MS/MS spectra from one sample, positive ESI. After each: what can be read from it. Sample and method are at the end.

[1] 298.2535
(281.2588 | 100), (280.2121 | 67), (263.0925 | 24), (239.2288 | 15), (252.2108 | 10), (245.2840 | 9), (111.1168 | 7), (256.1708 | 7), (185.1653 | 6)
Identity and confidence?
Tentative composition C21H32N+. A better scan would help confirm this. Some main peaks are unassigned, so the spectrum may be mixed. RT = 11.0 min

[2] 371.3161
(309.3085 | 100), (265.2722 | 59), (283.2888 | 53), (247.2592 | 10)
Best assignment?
Tentative composition C22H43O4+. A better scan would help confirm this. Some main peaks are unassigned, so the spectrum may be mixed. RT = 11.1 min

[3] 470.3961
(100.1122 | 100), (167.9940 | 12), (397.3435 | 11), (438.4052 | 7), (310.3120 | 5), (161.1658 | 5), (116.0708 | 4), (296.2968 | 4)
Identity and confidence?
By mass alone: 100.1122 C6H14N+. Candidate ion formulas, none certain: C26H52N3O4+ (score 0.21, explains 52%). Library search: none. RT = 11.1 min

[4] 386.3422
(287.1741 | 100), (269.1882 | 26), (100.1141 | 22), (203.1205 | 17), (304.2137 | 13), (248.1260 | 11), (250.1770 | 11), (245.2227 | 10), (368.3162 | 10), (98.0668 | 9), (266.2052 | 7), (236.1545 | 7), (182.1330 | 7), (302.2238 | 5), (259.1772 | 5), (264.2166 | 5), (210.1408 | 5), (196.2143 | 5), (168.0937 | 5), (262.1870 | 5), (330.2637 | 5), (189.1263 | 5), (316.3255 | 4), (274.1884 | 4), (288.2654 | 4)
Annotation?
Ion formula C26H44NO+; adduct and structure open. A better scan would help confirm this. Some main peaks are unassigned, so the spectrum may be mixed. RT = 11.2 min

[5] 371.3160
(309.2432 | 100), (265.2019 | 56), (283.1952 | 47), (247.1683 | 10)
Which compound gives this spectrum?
Ion formula C22H43O4+; adduct and structure open. A better scan would help confirm this. Some main peaks are unassigned, so the spectrum may be mixed. RT = 11.2 min

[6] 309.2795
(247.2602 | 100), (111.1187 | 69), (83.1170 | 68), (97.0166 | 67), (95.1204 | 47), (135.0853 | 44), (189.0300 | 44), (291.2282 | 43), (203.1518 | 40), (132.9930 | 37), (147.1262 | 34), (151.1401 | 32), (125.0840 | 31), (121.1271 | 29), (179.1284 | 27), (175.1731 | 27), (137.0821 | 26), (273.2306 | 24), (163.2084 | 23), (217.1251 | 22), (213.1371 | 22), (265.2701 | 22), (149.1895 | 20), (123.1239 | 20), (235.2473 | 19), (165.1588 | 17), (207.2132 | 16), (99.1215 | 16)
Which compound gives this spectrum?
Ion formula C20H37O2+; adduct and structure open. A better scan would help confirm this. Some main peaks are unassigned, so the spectrum may be mixed. RT = 11.3 min

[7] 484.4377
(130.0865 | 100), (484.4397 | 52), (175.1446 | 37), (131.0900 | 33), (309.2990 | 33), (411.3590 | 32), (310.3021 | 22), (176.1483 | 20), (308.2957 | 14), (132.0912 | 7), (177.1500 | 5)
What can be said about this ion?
Tentative composition C29H58NO4+. RT = 11.3 min

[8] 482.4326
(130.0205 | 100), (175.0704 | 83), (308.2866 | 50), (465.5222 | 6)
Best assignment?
Tentative composition C26H58NO6+. What was isolated is the M+2 isotope of that ion. RT = 11.4 min

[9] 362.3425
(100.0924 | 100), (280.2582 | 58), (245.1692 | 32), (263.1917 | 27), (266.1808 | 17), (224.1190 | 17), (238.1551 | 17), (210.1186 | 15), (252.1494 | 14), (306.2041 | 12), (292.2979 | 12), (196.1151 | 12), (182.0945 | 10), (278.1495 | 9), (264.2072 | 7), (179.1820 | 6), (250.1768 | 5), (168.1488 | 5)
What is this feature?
Tentative composition C24H44NO+. A better scan would help confirm this. Some main peaks are unassigned, so the spectrum may be mixed. RT = 11.4 min

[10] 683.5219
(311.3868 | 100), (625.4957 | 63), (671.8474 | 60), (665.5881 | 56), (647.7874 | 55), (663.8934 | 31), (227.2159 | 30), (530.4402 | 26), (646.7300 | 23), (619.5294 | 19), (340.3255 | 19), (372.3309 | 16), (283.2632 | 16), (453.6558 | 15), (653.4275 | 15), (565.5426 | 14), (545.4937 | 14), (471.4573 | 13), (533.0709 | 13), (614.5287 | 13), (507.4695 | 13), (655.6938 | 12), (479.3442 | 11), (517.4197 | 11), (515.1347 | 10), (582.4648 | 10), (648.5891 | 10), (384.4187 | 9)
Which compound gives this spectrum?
Ion formula C38H71N2O8+; adduct and structure open. Another ion of the same compound would help confirm this. Some main peaks are unassigned, so the spectrum may be mixed. RT = 11.4 min

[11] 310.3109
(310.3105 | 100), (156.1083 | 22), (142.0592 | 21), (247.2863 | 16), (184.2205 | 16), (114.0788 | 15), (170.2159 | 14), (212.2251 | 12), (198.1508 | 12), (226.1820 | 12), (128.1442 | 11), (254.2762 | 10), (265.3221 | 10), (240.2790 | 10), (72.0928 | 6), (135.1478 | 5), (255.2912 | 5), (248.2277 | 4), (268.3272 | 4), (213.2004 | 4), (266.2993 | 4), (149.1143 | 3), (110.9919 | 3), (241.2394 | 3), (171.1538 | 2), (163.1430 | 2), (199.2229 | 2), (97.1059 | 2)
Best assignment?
Tentative composition C20H40NO+. Some main peaks are unassigned, so the spectrum may be mixed. RT = 11.4 min

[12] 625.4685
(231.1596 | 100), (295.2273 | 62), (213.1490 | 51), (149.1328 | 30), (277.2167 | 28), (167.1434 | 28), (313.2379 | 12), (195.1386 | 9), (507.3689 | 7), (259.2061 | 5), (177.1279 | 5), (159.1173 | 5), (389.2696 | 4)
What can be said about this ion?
Tentative composition C36H65O8+. Estimated probability 0.70. RT = 11.5 min.
Peak assignments: 507.3689 = C30H51O6+; 313.2379 = C18H33O4+; 295.2273 = C18H31O3+; 277.2167 = C18H29O2+; 259.2061 = C18H27O+; 231.1596 = C12H23O4+; 213.1490 = C12H21O3+; 195.1386 = C12H19O2+; 177.1279 = C12H17O+; 167.1434 = C11H19O+; 159.1173 = C12H15+; 149.1328 = C11H17+

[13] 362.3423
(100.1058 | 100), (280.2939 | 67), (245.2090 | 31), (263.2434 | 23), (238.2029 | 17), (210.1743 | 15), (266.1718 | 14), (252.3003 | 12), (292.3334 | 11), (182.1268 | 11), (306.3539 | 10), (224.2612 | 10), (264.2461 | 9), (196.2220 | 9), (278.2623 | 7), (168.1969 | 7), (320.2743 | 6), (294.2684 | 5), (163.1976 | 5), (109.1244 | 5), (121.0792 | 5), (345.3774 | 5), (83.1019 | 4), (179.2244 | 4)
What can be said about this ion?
Tentative composition C24H44NO+. Some main peaks are unassigned, so the spectrum may be mixed. RT = 11.5 min

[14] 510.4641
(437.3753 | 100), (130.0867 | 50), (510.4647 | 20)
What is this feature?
Candidate ion formulas, none certain: C30H60N3O3+ (score 0.69, explains 95%). If right, neutral C30H59N3O3, [M+H]+. Assuming C30H60N3O3+: main product ions: 437.3753 C26H49N2O3+, 130.0867 C6H12NO2+. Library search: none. RT = 11.6 min

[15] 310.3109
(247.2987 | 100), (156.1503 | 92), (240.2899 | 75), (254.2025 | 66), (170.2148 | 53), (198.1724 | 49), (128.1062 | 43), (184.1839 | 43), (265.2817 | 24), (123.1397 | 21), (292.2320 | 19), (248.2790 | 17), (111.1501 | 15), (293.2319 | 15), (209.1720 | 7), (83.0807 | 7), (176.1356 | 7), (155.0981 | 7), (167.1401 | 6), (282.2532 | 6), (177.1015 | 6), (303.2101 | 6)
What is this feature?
Tentative composition C20H40NO+. Some main peaks are unassigned, so the spectrum may be mixed. RT = 11.6 min

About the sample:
Sample origin: Homo sapiens
Instrument: LTQ Orbitrap Velos
Treatment: SARS-CoV-2 infection (USA-WA1/2020)
Strain: HEK293T-ACE2
Material: cells
Study: A global lipid map reveals host dependency factors conserved across SARS-CoV-2 variants
